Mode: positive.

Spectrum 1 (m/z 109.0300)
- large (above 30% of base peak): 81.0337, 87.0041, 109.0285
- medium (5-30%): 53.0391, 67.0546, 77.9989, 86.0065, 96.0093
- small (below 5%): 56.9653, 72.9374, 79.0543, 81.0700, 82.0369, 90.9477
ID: Likely formula C6H4O2 ([M+H]+, ion C6H5O2+). Some main peaks are unassigned, so the spectrum may be mixed. Observed at 2.0 min.

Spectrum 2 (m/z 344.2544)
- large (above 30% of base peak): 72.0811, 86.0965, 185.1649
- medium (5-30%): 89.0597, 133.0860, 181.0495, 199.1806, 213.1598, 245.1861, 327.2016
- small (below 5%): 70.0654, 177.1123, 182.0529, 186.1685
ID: Tentatively Val-Leu-Ile, CCC(C)C(NC(=O)C(CC(C)C)NC(=O)C(N)C(C)C)C(=O)O or a related isomer (C17H33N3O4, [M+H]+). Likely class: Polypeptides. Observed at 2.0 min.
Possible structures for C17H33N3O4 [M+H]+ (probability): Val-Ile-Ile, CCC(C)C(NC(=O)C(NC(=O)C(N)C(C)C)C(C)CC)C(=O)O: 0.06 | Val-Ile-Leu, CCC(C)C(NC(=O)C(N)C(C)C)C(=O)NC(CC(C)C)C(=O)O: 0.04 | Val-Leu-Ile, CCC(C)C(NC(=O)C(CC(C)C)NC(=O)C(N)C(C)C)C(=O)O: 0.03 | not listed: 0.87

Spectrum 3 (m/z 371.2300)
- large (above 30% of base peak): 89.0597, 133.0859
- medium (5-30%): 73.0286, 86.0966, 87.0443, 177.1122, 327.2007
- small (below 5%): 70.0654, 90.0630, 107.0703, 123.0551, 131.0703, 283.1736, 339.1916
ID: [M+H]+ of C16H34O9; probably Octaethylene glycol, OCCOCCOCCOCCOCCOCCOCCOCCO or a near isomer. Observed at 2.0 min.
Possible structures for C16H34O9 [M+H]+ (probability): Octaethylene glycol, OCCOCCOCCOCCOCCOCCOCCOCCO: 0.46 | not listed: 0.54

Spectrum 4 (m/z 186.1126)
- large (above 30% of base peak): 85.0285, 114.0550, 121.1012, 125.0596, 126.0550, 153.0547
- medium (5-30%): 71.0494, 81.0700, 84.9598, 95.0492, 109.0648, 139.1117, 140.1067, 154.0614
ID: Losses from the precursor: CH2O2 to 140.1067, C3H9NO2 to 95.0492. Tentative composition C9H16NO3+. Observed at 2.0 min.

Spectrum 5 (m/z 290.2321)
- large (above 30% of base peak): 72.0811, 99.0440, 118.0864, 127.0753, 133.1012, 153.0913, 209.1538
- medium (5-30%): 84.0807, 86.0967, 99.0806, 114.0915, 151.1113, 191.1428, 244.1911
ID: Losses from the precursor: C2H6O to 244.1911. Tentative composition C15H32NO4+. A better scan would help confirm this. Observed at 2.0 min.

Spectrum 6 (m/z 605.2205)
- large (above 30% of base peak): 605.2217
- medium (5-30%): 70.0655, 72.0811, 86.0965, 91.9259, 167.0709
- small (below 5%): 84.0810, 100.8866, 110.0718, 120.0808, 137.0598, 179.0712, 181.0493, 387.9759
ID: Small ions: 167.0709 C9H11O3+, 120.0808 C8H10N+, 86.0965 C5H12N+, 72.0811 C4H10N+, 70.0655 C4H8N+. Formula: undetermined. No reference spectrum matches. Observed at 2.0 min.

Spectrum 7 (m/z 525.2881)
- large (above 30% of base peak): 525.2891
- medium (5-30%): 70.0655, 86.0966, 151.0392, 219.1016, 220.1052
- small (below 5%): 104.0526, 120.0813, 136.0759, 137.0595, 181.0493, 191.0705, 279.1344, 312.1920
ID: Small ions: 136.0759 C8H10NO+, 120.0813 C8H10N+, 86.0966 C5H12N+, 70.0655 C4H8N+. Formula: undetermined. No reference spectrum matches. Observed at 2.0 min.

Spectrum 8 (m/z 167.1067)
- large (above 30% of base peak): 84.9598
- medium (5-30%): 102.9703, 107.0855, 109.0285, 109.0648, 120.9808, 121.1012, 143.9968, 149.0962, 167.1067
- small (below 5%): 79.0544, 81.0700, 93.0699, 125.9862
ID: Losses from the precursor: H2O to 149.0962, C2H4O2 to 107.0855. Likely formula C10H14O2 ([M+H]+, ion C10H15O2+). Some main peaks are unassigned, so the spectrum may be mixed. Observed at 2.0 min.

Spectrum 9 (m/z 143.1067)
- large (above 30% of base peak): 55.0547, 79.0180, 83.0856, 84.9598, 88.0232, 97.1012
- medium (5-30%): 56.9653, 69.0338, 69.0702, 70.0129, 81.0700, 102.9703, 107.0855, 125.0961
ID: Losses from the precursor: H2O to 125.0961, 2 H2O to 107.0855, CH2O2 to 97.1012, C2H4O2 to 83.0856. The ion is C8H15O2+. Possibly formed in the source. Some main peaks are unassigned, so the spectrum may be mixed. Observed at 2.1 min.

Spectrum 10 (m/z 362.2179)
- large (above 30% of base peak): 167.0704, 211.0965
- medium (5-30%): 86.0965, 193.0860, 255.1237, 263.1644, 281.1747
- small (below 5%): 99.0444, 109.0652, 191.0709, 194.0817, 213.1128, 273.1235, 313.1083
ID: Tentative composition C17H32NO7+. This spectrum alone may not be enough to confirm it. Observed at 2.1 min.

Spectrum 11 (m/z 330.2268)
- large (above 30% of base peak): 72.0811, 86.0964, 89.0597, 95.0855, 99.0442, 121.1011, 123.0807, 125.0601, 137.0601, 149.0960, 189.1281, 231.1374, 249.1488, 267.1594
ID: Tentative composition C17H32NO5+. Observed at 2.1 min.

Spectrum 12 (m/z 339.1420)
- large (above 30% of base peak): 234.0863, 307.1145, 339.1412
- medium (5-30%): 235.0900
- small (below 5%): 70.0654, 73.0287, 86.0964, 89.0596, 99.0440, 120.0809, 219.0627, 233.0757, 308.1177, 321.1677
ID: Tentative composition C15H24NaO7+. Observed at 2.1 min.

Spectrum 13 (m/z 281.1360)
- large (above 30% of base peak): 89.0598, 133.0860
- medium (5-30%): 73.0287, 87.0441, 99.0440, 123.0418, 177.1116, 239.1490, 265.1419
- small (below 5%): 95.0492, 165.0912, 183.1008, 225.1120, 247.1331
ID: Small ions: 133.0860 C6H13O3+, 89.0598 C4H9O2+, 87.0441 C4H7O2+, 73.0287 C3H5O2+. Formula: undetermined. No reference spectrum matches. Observed at 2.1 min.

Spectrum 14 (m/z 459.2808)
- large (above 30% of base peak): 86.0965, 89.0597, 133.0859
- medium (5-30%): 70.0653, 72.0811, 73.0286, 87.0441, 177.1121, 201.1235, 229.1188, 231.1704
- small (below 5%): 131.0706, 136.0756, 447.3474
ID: Small ions: 133.0859 C6H13O3+, 89.0597 C4H9O2+, 87.0441 C4H7O2+, 86.0965 C5H12N+, 73.0286 C3H5O2+. Tentative formulas, best first: C21H39N4O7+ (90% of fragment height). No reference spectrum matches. Observed at 2.1 min.

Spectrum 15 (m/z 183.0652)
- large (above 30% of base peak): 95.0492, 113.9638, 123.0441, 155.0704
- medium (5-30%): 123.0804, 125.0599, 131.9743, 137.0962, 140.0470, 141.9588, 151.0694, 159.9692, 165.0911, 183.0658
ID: Losses from the precursor: CO to 155.0704, C2H4O2 to 123.0441. Tentatively Syringaldehyde, COc1cc(C=O)cc(OC)c1O or a related isomer (C9H10O4, [M+H]+). Likely class: Phenols. Observed at 2.1 min.
Possible structures for C9H10O4 [M+H]+ (probability): Syringaldehyde, COc1cc(C=O)cc(OC)c1O: 0.19 | not listed: 0.81

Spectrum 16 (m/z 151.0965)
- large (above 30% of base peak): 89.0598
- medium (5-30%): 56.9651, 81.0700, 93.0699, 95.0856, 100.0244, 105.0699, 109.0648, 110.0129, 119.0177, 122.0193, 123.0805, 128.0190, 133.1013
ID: Likely formula C6H14O4 ([M+H]+, ion C6H15O4+). A better scan would help confirm this. Observed at 2.1 min.
Possible structures for C6H14O4 [M+H]+ (probability): Triethylene glycol, OCCOCCOCCO: 0.29 | 4-(1-hydroxyethoxy)butane-1,3-diol, CC(O)OCC(O)CCO: 0.06 | not listed: 0.65

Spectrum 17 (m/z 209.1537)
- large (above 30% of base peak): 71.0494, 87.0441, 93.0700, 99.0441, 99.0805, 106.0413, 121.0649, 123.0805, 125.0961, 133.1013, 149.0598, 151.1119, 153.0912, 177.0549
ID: Losses from the precursor: C4H8 to 153.0912. Likely formula C13H20O2 ([M+H]+, ion C13H21O2+). Observed at 2.1 min.
Possible structures for C13H20O2 [M+H]+ (probability): CC(=O)C=CC12OC1(C)CCCC2(C)C: 0.11 | 3,5,5-trimethyl-4-(3-oxobutyl)cyclohex-2-en-1-one, CC(=O)CCC1C(C)=CC(=O)CC1(C)C: 0.09 | not listed: 0.80

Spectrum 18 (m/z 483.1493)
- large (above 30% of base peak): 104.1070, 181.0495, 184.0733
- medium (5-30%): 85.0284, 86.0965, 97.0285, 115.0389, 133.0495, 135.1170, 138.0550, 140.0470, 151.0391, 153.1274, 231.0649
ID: Small ions: 153.1274 C10H17O+, 138.0550 C7H8NO2+, 104.1070 C5H14NO+, 97.0285 C5H5O2+, 86.0965 C5H12N+. Formula: undetermined. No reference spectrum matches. Observed at 2.2 min.

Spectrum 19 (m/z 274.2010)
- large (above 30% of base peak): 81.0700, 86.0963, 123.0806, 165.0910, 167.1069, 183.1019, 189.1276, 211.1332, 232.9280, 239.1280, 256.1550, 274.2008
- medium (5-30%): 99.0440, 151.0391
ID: Tentative composition C14H28NO4+. Observed at 2.2 min.

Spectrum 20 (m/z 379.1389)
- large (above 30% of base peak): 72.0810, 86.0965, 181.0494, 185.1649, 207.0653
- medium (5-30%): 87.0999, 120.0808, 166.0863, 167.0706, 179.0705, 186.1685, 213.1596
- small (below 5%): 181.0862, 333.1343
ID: Small ions: 120.0808 C8H10N+, 86.0965 C5H12N+, 72.0810 C4H10N+. Formula: undetermined. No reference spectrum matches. Observed at 2.2 min.

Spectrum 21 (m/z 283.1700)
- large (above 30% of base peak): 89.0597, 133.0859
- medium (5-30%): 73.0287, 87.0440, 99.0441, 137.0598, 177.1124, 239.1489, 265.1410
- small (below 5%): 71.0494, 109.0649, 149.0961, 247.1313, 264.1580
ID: Small ions: 133.0859 C6H13O3+, 99.0441 C5H7O2+, 89.0597 C4H9O2+, 87.0440 C4H7O2+, 73.0287 C3H5O2+. Formula: undetermined. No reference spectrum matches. Observed at 2.2 min.

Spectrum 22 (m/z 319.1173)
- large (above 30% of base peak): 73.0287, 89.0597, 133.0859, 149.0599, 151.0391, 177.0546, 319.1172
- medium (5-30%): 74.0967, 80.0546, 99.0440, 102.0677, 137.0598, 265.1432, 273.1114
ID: Losses from the precursor: CH2O2 to 273.1114. Likely formula C17H18O6 ([M+H]+, ion C17H19O6+). A better scan would help confirm this. Observed at 2.2 min.

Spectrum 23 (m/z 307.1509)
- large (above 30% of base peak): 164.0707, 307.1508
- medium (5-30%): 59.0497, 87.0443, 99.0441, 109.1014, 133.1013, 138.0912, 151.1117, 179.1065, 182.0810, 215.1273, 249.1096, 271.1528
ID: Likely formula C15H24O5 ([M+Na]+, ion C15H24NaO5+). A better scan would help confirm this. Observed at 2.2 min.

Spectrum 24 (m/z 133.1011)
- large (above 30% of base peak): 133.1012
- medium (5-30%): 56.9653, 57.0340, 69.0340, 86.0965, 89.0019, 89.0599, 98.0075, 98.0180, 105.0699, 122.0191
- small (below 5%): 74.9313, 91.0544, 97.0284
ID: Losses from the precursor: C2H4 to 105.0699, C3H6 to 91.0544. Small ions: 105.0699 C8H9+, 91.0544 C7H7+. Formula: undetermined. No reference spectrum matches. Observed at 2.2 min.

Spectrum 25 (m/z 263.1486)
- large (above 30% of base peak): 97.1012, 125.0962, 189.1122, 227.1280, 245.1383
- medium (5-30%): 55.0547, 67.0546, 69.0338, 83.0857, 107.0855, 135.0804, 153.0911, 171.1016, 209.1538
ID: Losses from the precursor: H2O to 245.1383, 2 H2O to 227.1280, C6H12O6 to 83.0857. Probably MG 9:1;O2, C12H22O6, as [M+H]+. Observed at 2.2 min.

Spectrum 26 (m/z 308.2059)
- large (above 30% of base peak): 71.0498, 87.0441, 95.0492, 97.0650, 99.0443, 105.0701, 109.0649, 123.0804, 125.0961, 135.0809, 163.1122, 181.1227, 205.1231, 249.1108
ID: Tentative composition C14H30NO6+. Another ion of the same compound would help confirm this. Observed at 2.2 min.

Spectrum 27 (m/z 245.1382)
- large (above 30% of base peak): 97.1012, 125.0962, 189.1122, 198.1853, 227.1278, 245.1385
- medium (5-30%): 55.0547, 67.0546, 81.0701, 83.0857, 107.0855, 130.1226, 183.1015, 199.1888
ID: Losses from the precursor: H2O to 227.1278, C6H10O5 to 83.0857. The ion is C12H21O5+. Observed at 2.3 min.

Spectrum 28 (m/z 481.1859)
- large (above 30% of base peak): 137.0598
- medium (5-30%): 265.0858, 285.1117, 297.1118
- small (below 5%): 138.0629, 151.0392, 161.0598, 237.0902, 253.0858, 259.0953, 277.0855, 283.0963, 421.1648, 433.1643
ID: Likely formula C27H28O8 ([M+H]+, ion C27H29O8+). Observed at 2.3 min.

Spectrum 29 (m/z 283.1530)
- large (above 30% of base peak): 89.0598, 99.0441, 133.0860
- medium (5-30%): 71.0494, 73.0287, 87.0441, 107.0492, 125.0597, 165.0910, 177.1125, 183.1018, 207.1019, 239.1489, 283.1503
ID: Likely formula C15H22O5 ([M+H]+, ion C15H23O5+). A better scan would help confirm this. Observed at 2.3 min.

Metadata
Source given for the study: environmental samples
Acquired on: Q Exactive
Preparation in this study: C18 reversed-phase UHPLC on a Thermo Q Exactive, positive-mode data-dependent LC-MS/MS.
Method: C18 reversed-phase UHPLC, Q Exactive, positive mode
Dataset: EMP 500 Metabolomics
Accession: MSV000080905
